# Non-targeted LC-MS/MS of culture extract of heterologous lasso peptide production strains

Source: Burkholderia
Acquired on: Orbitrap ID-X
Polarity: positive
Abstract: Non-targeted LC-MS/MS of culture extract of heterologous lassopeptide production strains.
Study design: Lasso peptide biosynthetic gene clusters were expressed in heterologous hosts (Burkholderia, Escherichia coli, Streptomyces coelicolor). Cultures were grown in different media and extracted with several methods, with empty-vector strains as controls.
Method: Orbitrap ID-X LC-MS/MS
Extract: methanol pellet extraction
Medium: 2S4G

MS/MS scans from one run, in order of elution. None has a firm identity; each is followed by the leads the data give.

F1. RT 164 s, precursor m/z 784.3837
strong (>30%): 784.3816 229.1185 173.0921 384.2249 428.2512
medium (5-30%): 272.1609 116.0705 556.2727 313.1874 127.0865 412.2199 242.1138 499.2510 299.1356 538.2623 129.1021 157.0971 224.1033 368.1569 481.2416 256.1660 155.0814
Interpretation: Fragments with one fitting formula: 173.0921 C7H13N2O3+, 157.0971 C7H13N2O2+, 155.0814 C7H11N2O2+, 129.1021 C6H13N2O+, 127.0865 C6H11N2O+, 116.0705 C5H10NO2+.

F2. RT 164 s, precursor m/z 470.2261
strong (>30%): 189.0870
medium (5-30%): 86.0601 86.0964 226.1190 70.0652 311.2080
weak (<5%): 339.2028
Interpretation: Fragments with one fitting formula: 86.0964 C5H12N+, 86.0601 C4H8NO+, 70.0652 C4H8N+.

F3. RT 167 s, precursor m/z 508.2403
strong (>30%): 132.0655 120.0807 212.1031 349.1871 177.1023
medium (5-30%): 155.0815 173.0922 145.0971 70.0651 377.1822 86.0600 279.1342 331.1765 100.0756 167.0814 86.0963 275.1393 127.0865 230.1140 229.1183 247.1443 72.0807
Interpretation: Candidate ion formulas, none certain: C23H34N5O8+ (score 0.08, explains 100%). Fragments with one fitting formula: 173.0922 C7H13N2O3+, 167.0814 C8H11N2O2+, 155.0815 C7H11N2O2+, 145.0971 C6H13N2O2+, 132.0655 C5H10NO3+, 127.0865 C6H11N2O+, 120.0807 C8H10N+, 100.0756 C5H10NO+, 86.0963 C5H12N+, 86.0600 C4H8NO+, 72.0807 C4H10N+, 70.0651 C4H8N+. Often a marker: 120.0807 (phenylalanine immonium), 70.0651 (proline immonium); isomers are possible.

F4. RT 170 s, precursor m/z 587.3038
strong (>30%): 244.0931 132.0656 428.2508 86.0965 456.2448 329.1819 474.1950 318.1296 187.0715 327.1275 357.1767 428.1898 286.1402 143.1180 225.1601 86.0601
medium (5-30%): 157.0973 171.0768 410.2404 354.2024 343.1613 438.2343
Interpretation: Ion C25H43N6O10+, likely [M+H]+ of C25H42N6O10; structure open. Class: Carboxylic acids and derivatives. This scan alone may not settle the call.
Peak formulas, by exact mass: 86.0601 = C4H8NO+ | 86.0965 = C5H12N+ | 132.0656 = C5H10NO3+ | 143.1180 = C7H15N2O+ | 157.0973 = C7H13N2O2+ | 171.0768 = C7H11N2O3+ | 187.0715 = C7H11N2O4+ | 225.1601 = C12H21N2O2+ | 244.0931 = C9H14N3O5+ | 286.1402 = C12H20N3O5+ | 318.1296 = C12H20N3O7+ | 354.2024 = C17H28N3O5+ | 410.2404 = C19H32N5O5+ | 428.1898 = C18H28N4O8+• | 456.2448 = C20H34N5O7+ | 474.1950 = C19H30N4O10+•

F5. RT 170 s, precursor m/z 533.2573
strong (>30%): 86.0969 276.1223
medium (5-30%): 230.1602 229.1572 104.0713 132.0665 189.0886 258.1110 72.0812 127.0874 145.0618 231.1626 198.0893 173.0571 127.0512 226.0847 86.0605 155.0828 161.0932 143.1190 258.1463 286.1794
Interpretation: Fragments with one fitting formula: 86.0969 C5H12N+, 86.0605 C4H8NO+, 72.0812 C4H10N+. Often a marker: 86.0969 (leucine or isoleucine immonium); isomers are possible.

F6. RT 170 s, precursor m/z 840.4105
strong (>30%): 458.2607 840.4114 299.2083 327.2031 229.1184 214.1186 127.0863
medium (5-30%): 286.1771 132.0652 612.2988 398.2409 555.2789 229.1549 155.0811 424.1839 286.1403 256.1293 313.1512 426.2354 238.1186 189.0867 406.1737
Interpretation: Fragments with one fitting formula: 132.0652 C5H10NO3+.

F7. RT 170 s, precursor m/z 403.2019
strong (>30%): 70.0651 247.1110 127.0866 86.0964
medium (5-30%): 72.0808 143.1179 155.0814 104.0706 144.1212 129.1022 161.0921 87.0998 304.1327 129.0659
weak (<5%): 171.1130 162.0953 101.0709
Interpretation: Ion C17H31N4O5S+, likely [M+H]+ of C17H30N4O5S; structure open.
Peak formulas, by exact mass: 70.0651 = C4H8N+ | 72.0808 = C4H10N+ | 86.0964 = C5H12N+ | 101.0709 = C4H9N2O+ | 104.0706 = C4H10NO2+ | 127.0866 = C6H11N2O+ | 129.0659 = C5H9N2O2+ | 129.1022 = C6H13N2O+ | 143.1179 = C7H15N2O+ | 155.0814 = C7H11N2O2+ | 161.0921 = C6H13N2O3+ | 171.1130 = C8H15N2O2+ | 247.1110 = C10H19N2O3S+ | 304.1327 = C12H22N3O4S+

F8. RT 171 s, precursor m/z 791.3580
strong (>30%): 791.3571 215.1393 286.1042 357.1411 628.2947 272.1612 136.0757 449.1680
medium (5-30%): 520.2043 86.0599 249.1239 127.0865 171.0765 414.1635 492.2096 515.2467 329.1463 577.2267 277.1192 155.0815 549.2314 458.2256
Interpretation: Best ion formula, uncertain: C35H51N8O13+.
Peak formulas, by exact mass: 86.0599 = C4H8NO+ | 127.0865 = C6H11N2O+ | 136.0757 = C8H10NO+ | 155.0815 = C7H11N2O2+ | 171.0765 = C7H11N2O3+ | 215.1393 = C10H19N2O3+ | 249.1239 = C13H17N2O3+ | 458.2256 = C19H32N5O8+ | 791.3571 = C35H51N8O13+ (precursor)
